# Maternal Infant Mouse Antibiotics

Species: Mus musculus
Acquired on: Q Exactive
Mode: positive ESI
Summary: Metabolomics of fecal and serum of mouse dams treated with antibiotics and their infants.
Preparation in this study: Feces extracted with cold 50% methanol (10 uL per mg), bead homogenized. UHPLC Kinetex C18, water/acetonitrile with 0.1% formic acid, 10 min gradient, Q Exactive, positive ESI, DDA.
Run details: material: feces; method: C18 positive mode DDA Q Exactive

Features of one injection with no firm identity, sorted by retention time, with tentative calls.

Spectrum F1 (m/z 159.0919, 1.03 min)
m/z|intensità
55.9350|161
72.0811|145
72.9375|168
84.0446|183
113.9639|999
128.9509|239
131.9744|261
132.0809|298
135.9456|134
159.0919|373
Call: Tentative composition C10H11N2+. Much of the strong signal is not assigned to this ion.

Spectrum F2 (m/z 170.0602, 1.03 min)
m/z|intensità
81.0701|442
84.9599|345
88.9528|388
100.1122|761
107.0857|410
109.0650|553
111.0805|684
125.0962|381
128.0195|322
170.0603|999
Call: Composition C11H8NO+; not identified further. Another ion of the same compound would help confirm this. Much of the strong signal is not assigned to this ion.

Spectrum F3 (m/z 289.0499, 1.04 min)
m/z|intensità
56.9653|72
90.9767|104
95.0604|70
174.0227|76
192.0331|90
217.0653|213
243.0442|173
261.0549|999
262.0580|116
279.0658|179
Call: Tentative composition C10H13N2O6S+. A better scan would help confirm this.
Annotated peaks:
  95.0604 C5H7N2+
  174.0227 C6H8NO3S+
  192.0331 C6H10NO4S+
  217.0653 C8H13N2O3S+
  243.0442 C9H11N2O4S+
  261.0549 C9H13N2O5S+
Possible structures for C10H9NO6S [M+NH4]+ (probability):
  0.37 O=C(O)Cc1c[nH]c2ccc(OS(=O)(=O)O)cc12
  0.63 not listed

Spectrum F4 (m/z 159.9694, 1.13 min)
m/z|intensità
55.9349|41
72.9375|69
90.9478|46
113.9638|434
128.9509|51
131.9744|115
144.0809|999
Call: Likely inorganic or metal-containing ion.

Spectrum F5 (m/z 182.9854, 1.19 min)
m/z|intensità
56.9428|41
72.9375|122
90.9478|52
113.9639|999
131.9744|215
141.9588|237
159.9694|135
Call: Likely inorganic or metal-containing ion.

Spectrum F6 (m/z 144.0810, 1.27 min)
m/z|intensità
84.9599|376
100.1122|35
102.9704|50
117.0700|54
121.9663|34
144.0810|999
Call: Tentative composition C10H10N+.

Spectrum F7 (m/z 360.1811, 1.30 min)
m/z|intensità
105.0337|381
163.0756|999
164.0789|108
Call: [M+NH4]+ of C20H22O5; best candidate, uncertain: Di(propylene glycol) dibenzoate, CC(COCC(C)OC(=O)c1ccccc1)OC(=O)c1ccccc1.
Annotated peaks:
  105.0337 C7H5O+
  163.0756 C10H11O2+
Possible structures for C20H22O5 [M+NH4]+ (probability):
  0.63 Di(propylene glycol) dibenzoate, CC(COCC(C)OC(=O)c1ccccc1)OC(=O)c1ccccc1
  0.14 2-(2-benzoyloxypropoxy)propyl benzoate, CC(COC(=O)c1ccccc1)OCC(C)OC(=O)c1ccccc1
  0.06 2-(1-benzoyloxypropan-2-yloxy)propyl benzoate, CC(COC(=O)c1ccccc1)OC(C)COC(=O)c1ccccc1
  0.04 3-(3-benzoyloxypropoxy)propyl benzoate, O=C(OCCCOCCCOC(=O)c1ccccc1)c1ccccc1
  0.13 not listed

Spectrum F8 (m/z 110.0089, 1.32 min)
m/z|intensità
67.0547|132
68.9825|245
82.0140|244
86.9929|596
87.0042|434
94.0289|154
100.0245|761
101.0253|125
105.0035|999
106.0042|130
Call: Likely magnesium adduct ion: MgC3H4NO2+.

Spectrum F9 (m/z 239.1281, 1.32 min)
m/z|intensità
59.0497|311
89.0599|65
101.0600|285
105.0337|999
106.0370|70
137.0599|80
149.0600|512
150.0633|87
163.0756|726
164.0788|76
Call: C13H19O4+; most likely C13H18O4 as [M+H]+. No structure assigned.
Annotated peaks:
  59.0497 C3H7O+
  89.0599 C4H9O2+
  101.0600 C5H9O2+
  105.0337 C7H5O+
  137.0599 C8H9O2+
  149.0600 C9H9O2+
  163.0756 C10H11O2+

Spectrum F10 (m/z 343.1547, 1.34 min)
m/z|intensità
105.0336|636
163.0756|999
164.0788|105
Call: [M+H]+ of C20H22O5; best candidate, uncertain: Di(propylene glycol) dibenzoate, CC(COCC(C)OC(=O)c1ccccc1)OC(=O)c1ccccc1. Class: Benzene and substituted derivatives.
Annotated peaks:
  105.0336 C7H5O+
  163.0756 C10H11O2+
Possible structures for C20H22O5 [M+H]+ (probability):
  0.61 Di(propylene glycol) dibenzoate, CC(COCC(C)OC(=O)c1ccccc1)OC(=O)c1ccccc1
  0.11 2-(2-benzoyloxypropoxy)propyl benzoate, CC(COC(=O)c1ccccc1)OCC(C)OC(=O)c1ccccc1
  0.10 3-(3-benzoyloxypropoxy)propyl benzoate, O=C(OCCCOCCCOC(=O)c1ccccc1)c1ccccc1
  0.09 2-(1-benzoyloxypropan-2-yloxy)propyl benzoate, CC(COC(=O)c1ccccc1)OC(C)COC(=O)c1ccccc1
  0.09 not listed

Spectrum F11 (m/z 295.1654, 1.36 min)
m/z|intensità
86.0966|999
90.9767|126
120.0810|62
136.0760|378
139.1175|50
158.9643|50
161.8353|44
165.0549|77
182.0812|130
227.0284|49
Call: [M+H]+ of C15H22N2O4; probably Ile-Tyr, CCC(C)C(N)C(=O)NC(Cc1ccc(O)cc1)C(=O)O or a near isomer.
Annotated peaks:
  86.0966 C5H12N+
  120.0810 C8H10N+
  136.0760 C8H10NO+
  165.0549 C9H9O3+
  182.0812 C9H12NO3+
Possible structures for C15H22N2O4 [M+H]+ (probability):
  0.30 H-Leu-Tyr-OH, CC(C)CC(N)C(=O)NC(Cc1ccc(O)cc1)C(=O)O
  0.06 Ile-Tyr, CCC(C)C(N)C(=O)NC(Cc1ccc(O)cc1)C(=O)O
  0.06 H-Tyr-Leu-OH, CC(C)CC(NC(=O)C(N)Cc1ccc(O)cc1)C(=O)O
  0.58 not listed

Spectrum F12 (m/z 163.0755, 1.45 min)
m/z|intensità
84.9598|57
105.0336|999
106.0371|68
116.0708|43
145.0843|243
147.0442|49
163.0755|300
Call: C10H11O2+; most likely C10H10O2 as [M+H]+. No structure assigned. A better scan would help confirm this.
Annotated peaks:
  105.0336 C7H5O+
  147.0442 C9H7O2+
  163.0755 precursor
Possible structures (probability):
  0.19 Allyl benzoate, C=CCOC(=O)c1ccccc1 as [M+H]+
  0.12 CC(C)C(=O)c1ccc(O)c(O)c1 as [M+H-H2O]+
  0.07 4-methylidene-3-prop-1-en-2-yloxycyclohexa-2,5-dien-1-one, C=C(C)OC1=CC(=O)C=CC1=C as [M+H]+
  0.62 not listed

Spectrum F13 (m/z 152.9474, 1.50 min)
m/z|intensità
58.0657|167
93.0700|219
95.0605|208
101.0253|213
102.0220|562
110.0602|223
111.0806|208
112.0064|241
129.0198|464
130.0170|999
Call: Unassigned.

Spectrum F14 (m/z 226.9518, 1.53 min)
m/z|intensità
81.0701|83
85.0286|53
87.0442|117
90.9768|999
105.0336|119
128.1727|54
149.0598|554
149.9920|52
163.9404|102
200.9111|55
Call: Likely salt cluster ion: C3HO4F3Na3+.

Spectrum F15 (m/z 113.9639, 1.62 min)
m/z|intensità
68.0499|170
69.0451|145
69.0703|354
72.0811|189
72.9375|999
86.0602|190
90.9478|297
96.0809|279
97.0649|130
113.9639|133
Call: Likely iron adduct ion: FeC2H4NO+.

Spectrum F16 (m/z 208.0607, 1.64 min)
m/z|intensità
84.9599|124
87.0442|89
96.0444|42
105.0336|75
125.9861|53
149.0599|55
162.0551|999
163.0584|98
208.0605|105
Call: C10H10NO4+; most likely C10H9NO4 as [M+H]+. No structure assigned.
Annotated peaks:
  87.0442 C4H7O2+
  96.0444 C5H6NO+
  105.0336 C7H5O+
  149.0599 C9H9O2+
  162.0551 C9H8NO2+
  208.0605 precursor

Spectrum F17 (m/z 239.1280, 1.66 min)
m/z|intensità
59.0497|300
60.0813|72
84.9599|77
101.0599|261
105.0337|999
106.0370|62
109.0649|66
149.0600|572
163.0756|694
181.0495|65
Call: Tentative composition C13H19O4+.
Annotated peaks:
  59.0497 C3H7O+
  101.0599 C5H9O2+
  105.0337 C7H5O+
  109.0649 C7H9O+
  149.0600 C9H9O2+
  163.0756 C10H11O2+
  181.0495 C9H9O4+

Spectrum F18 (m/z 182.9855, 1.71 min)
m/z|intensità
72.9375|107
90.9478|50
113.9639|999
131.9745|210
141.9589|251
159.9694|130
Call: Likely inorganic or metal-containing ion.

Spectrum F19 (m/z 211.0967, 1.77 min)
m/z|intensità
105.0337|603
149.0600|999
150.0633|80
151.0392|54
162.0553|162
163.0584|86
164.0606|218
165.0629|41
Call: [M+H]+ of C11H14O4; best candidate, uncertain: 2-(2-Hydroxyethoxy)ethyl benzoate, O=C(OCCOCCO)c1ccccc1. A better scan would help confirm this.
Annotated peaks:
  105.0337 C7H5O+
  149.0600 C9H9O2+
  151.0392 C8H7O3+
Possible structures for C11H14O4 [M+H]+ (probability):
  0.61 2-(2-Hydroxyethoxy)ethyl benzoate, O=C(OCCOCCO)c1ccccc1
  0.39 not listed

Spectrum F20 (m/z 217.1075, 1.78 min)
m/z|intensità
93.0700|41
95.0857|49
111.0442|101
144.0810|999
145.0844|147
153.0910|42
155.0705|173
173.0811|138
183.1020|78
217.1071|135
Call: Composition C10H17O5+; not identified further. A better scan would help confirm this. Much of the strong signal is not assigned to this ion.

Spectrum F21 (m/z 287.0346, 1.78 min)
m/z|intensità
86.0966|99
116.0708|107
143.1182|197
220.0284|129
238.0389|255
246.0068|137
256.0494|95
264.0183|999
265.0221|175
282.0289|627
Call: Low-mass fragments fit 86.0966 C5H12N+.

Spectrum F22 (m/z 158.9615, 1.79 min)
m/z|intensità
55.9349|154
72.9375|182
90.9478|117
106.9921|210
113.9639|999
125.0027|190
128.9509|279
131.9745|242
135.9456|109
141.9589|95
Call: Likely inorganic or metal-containing ion.

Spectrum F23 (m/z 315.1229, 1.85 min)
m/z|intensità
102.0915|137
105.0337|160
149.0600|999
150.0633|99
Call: [M+H]+ of C18H18O5, probably Diethylene glycol dibenzoate, O=C(OCCOCCOC(=O)c1ccccc1)c1ccccc1.
Annotated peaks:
  105.0337 C7H5O+ benzoyl
  149.0600 C9H9O2+
Possible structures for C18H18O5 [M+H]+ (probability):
  0.83 Diethylene glycol dibenzoate, O=C(OCCOCCOC(=O)c1ccccc1)c1ccccc1
  0.17 not listed

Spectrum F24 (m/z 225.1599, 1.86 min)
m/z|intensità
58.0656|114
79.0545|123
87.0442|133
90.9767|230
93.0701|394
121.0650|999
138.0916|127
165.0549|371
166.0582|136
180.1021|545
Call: C12H21N2O2+; most likely C12H17NO2 as [M+NH4]+. No structure assigned.
Annotated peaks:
  58.0656 C3H8N+
  79.0545 C6H7+
  87.0442 C4H7O2+
  93.0701 C7H9+
  121.0650 C8H9O+
  138.0916 C8H12NO+
  180.1021 C10H14NO2+

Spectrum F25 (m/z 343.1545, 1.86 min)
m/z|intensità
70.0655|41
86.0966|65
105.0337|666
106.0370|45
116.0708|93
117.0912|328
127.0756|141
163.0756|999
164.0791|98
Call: [M+H]+ of C20H22O5; best candidate, uncertain: Di(propylene glycol) dibenzoate, CC(COCC(C)OC(=O)c1ccccc1)OC(=O)c1ccccc1.
Annotated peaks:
  105.0337 C7H5O+
  117.0912 C6H13O2+
  127.0756 C7H11O2+
  163.0756 C10H11O2+
Possible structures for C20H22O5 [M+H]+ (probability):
  0.58 Di(propylene glycol) dibenzoate, CC(COCC(C)OC(=O)c1ccccc1)OC(=O)c1ccccc1
  0.11 2-(2-benzoyloxypropoxy)propyl benzoate, CC(COC(=O)c1ccccc1)OCC(C)OC(=O)c1ccccc1
  0.10 3-(3-benzoyloxypropoxy)propyl benzoate, O=C(OCCCOCCCOC(=O)c1ccccc1)c1ccccc1
  0.09 2-(1-benzoyloxypropan-2-yloxy)propyl benzoate, CC(COC(=O)c1ccccc1)OC(C)COC(=O)c1ccccc1
  0.12 not listed

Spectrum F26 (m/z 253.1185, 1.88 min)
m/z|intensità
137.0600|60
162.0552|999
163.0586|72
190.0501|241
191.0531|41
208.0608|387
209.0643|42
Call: C12H17N2O4+; most likely C12H13NO4 as [M+NH4]+. No structure assigned.
Annotated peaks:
  137.0600 C8H9O2+
  162.0552 C9H8NO2+
  190.0501 C10H8NO3+
  208.0608 C10H10NO4+

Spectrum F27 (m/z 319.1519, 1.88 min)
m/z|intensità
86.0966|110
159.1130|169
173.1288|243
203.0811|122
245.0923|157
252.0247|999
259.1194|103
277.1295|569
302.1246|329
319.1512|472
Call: Tentative composition C14H19N6O3+. A better scan would help confirm this.
Annotated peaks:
  86.0966 C5H12N+
  159.1130 C7H15N2O2+
  203.0811 C11H11N2O2+
  259.1194 C13H15N4O2+
  277.1295 C13H17N4O3+
  302.1246 C14H16N5O3+
  319.1512 precursor

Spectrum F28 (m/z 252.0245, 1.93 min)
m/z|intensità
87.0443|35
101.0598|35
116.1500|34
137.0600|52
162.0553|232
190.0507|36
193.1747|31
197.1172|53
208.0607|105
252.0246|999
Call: No confident match or formula.

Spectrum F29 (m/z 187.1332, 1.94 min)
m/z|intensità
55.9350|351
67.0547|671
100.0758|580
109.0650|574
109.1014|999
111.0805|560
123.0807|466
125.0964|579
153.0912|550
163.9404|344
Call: C10H19O3+; most likely C10H18O3 as [M+H]+. No structure assigned.
Annotated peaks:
  67.0547 C5H7+
  109.0650 C7H9O+
  109.1014 C8H13+
  111.0805 C7H11O+
  123.0807 C8H11O+
  125.0964 C8H13O+
  153.0912 C9H13O2+
Possible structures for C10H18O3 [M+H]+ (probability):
  0.07 Epomediol, CC1(C)OC2(C)C(O)CC1CC2O
  0.04 Phomopene, CC(C)(O)C1CCC(C)(O)C2OC12
  0.04 COCC12CCCC(C(C)O1)C2O
  0.85 not listed

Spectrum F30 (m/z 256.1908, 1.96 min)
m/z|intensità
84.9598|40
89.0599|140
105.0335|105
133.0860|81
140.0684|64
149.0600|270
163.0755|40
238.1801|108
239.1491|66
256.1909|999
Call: Composition C14H26NO3+; not identified further. A better scan would help confirm this.
